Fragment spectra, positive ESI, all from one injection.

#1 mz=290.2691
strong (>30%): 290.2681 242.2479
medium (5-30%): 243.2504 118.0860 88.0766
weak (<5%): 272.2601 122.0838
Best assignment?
Ion C16H36NO3+, likely [M+H]+ of C16H35NO3; structure open. Class: Organonitrogen compounds. Retention 336 s.
Chance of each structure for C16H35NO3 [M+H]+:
  N,N-bis(2-hydroxyethyl)dodecan-1-amine oxide, CCCCCCCCCCCC[N+]([O-])(CCO)CCO (0.46)
  other (0.54)

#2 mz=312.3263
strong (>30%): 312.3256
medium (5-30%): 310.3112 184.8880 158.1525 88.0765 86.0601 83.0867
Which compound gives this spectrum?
Tentative composition C20H42NO+. A better scan would help confirm this. Retention 584 s.

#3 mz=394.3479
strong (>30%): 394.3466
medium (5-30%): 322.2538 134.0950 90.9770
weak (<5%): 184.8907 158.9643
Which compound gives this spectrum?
Tentative composition C28H44N+. Retention 610 s.

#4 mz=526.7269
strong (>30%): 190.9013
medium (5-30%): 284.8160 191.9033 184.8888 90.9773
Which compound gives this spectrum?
Reads as inorganic or metal-containing ion. Retention 613 s.

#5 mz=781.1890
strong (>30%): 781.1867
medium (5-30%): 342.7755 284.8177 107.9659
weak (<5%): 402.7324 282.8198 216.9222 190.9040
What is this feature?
Reads as siloxane background ion. A better scan would help confirm this. Retention 623 s.

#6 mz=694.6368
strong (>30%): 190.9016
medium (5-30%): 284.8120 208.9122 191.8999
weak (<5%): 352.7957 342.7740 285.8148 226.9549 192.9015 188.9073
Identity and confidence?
Reads as inorganic or metal-containing ion. Retention 625 s.

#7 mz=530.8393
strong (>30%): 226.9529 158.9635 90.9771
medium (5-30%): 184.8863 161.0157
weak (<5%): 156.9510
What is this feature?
Reads as salt cluster ion (C5H9O12Cl2Na7K+). Retention 651 s.

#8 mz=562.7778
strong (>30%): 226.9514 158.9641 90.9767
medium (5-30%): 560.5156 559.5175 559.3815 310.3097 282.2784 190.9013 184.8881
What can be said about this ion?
Reads as inorganic or metal-containing ion. Retention 651 s.

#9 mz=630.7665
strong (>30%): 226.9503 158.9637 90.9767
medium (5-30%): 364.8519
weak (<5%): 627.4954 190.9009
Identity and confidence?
Reads as inorganic or metal-containing ion. A better scan would help confirm this. Retention 652 s.

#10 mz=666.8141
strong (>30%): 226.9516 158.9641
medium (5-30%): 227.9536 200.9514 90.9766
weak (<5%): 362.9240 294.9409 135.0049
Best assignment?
Reads as inorganic or metal-containing ion. Retention 665 s.

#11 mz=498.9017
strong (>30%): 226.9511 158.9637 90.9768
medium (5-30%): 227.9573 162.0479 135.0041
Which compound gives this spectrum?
Reads as salt cluster ion (C7H3O10F6Na6+). Retention 668 s.

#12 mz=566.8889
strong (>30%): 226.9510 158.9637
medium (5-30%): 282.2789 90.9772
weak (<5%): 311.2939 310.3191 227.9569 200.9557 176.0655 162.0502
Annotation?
Reads as inorganic or metal-containing ion. Retention 670 s.

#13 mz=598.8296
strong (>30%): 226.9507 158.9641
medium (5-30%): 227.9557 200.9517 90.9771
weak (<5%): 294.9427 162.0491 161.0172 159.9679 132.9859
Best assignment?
Reads as inorganic or metal-containing ion. Retention 674 s.

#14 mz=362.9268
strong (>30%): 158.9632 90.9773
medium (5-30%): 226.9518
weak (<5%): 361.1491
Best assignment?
Reads as inorganic or metal-containing ion. Retention 680 s.

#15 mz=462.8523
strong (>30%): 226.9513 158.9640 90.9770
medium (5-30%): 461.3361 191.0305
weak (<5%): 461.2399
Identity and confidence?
Reads as salt cluster ion (C4H8O10Cl2Na6K+). Retention 681 s.

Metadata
Mass spectrometer: maXis
This injection: run type: blank
Data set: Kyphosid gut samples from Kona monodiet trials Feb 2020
